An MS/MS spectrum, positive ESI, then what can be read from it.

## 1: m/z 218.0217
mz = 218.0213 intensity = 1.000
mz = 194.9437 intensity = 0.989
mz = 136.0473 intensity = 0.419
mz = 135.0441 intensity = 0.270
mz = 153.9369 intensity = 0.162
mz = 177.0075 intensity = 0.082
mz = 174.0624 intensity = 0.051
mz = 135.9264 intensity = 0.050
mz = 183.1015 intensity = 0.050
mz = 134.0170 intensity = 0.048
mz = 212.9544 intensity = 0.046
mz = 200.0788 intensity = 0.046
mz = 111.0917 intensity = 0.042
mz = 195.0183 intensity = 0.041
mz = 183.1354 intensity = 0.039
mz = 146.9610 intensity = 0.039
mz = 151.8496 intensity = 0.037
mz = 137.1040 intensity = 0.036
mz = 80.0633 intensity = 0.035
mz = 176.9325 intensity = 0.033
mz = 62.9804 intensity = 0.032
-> Composition C9H9KNO3+; not identified further. Another ion of the same compound would help confirm this. RT = 2.1 min

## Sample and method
Species: Piper auritum
Acquired on: Q Exactive
Study design: Leaf and stem tissues of five Piper species were profiled by untargeted mass spectrometry to chemotype them. Two cultivars of Piper methysticum are included. The design compares plant organs and species.
Sample: material: stem
Dataset: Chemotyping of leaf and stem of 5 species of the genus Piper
